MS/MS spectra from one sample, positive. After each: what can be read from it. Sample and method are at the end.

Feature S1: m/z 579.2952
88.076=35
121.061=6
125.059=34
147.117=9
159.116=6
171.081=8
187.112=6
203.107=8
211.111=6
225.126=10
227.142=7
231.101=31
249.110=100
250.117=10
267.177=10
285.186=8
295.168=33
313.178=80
C32H44NaO8+; most likely C32H44O8 as [M+Na]+. No structure assigned. This ion alone may not settle the call. Confidence 0.72. Retention 5.7 min.
Assigned peaks: 121.061 C6H10NaO+; 171.081 C12H11O+; 187.112 C13H15O+; 203.107 C13H15O2+; 267.177 C12H27O6+; 285.186 C19H25O2+

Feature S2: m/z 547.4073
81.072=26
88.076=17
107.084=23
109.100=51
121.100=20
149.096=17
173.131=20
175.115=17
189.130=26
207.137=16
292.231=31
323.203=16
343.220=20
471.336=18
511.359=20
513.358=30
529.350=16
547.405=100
Small ions: 88.076 C4H10NO+. No formula scored well. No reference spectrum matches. Retention 6.0 min.

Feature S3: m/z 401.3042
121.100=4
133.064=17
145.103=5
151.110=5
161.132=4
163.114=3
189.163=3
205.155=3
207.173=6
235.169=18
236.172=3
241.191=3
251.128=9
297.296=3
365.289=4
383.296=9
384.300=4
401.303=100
Best ion formula, uncertain: C26H41O3+. Confidence 0.86. Retention 6.1 min.
Assigned peaks: 133.064 C9H9O+; 145.103 C11H13+; 151.110 C10H15O+; 189.163 C14H21+; 207.173 C14H23O+; 235.169 C15H23O2+; 383.296 C26H39O2+ loss of H2O; 401.303 C26H41O3+ (precursor)

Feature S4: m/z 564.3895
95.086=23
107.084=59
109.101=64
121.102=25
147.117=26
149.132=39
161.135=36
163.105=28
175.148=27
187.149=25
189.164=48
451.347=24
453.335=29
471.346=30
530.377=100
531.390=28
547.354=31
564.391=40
No formula scored well. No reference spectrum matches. Retention 6.1 min.

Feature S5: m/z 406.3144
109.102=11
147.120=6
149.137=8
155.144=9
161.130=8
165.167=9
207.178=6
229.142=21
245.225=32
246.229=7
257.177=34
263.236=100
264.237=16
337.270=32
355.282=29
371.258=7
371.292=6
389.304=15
Small ions: 109.102 C8H13+. No formula scored well. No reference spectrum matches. Retention 6.0 min.

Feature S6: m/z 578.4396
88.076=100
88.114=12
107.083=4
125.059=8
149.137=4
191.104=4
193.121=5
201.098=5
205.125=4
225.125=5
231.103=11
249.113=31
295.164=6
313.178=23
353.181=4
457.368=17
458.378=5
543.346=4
Small ions: 88.114 C5H14N+, 88.076 C4H10NO+. No formula scored well. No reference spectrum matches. Retention 5.6 min.

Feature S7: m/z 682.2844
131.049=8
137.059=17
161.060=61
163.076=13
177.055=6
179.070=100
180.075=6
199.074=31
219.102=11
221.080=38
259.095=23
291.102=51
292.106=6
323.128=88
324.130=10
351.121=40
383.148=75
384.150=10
Formula candidates: C36H44NO12+ (98% of fragment height). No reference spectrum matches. Retention 5.6 min.

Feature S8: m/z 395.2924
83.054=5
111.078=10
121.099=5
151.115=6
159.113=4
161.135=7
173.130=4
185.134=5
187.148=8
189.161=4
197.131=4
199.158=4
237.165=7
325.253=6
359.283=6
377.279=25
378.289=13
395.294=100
Mass differences fit H2O to 377.279. Formula candidates: C25H40NaO2+ (67% of fragment height). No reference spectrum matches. Retention 6.8 min.

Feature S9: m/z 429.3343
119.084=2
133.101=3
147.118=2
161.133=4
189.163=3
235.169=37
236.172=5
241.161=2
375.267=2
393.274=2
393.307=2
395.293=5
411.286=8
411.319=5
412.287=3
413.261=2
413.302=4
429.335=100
Formula candidates: C23H45N2O5+ (71% of fragment height). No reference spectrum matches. Retention 6.6 min.

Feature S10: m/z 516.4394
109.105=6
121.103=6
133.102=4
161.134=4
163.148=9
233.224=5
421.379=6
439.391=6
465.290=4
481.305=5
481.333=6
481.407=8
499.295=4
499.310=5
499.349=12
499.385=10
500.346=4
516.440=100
No formula scored well. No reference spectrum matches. Retention 6.3 min.

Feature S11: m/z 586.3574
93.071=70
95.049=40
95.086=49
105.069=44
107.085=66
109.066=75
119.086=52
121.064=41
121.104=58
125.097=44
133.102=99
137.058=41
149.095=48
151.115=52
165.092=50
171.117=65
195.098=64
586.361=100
Composition C30H52NO10+; not identified further. This scan alone may not settle the call. Confidence 0.96. Retention 5.4 min.
Assigned peaks: 93.071 C7H9+; 95.049 C6H7O+; 95.086 C7H11+; 105.069 C8H9+; 107.085 C8H11+; 109.066 C7H9O+; 119.086 C9H11+; 121.064 C8H9O+; 125.097 C8H13O+; 137.058 C8H9O2+; 149.095 C10H13O+; 165.092 C10H13O2+; 171.117 C13H15+; 586.361 C30H52NO10+ (precursor)

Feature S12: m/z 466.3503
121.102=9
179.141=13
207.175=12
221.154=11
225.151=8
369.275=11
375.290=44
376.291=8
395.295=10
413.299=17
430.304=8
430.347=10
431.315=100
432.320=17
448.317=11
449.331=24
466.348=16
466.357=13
Mass differences fit H2O + NH3 to 431.315, C3H9NO2 to 375.290. No formula scored well. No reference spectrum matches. Retention 5.5 min.

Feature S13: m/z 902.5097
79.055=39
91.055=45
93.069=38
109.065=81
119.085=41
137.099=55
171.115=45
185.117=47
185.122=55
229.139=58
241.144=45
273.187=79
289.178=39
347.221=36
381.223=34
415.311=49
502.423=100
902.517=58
Small ions: 79.055 C6H7+. No formula scored well. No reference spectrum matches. Retention 6.0 min.

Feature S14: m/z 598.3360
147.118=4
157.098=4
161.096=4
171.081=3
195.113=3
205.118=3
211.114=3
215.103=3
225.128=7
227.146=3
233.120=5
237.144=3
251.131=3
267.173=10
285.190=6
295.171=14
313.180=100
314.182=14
Best ion formula, uncertain: C34H48NO8+. Confidence 0.68. Retention 5.7 min.
Assigned peaks: 225.128 C16H17O+; 267.173 C19H23O+; 295.171 C20H23O2+; 313.180 C20H25O3+

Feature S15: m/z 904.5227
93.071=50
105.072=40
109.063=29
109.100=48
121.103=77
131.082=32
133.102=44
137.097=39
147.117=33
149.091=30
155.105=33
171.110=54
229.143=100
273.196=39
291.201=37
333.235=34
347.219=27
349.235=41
Small ions: 93.071 C7H9+. No formula scored well. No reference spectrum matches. Retention 5.7 min.

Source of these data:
Source given for the study: eudicotyledons
Acquired on: Maxis II q-TOF
Preparation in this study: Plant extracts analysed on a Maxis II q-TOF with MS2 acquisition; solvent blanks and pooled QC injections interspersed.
Title: Various plant parts
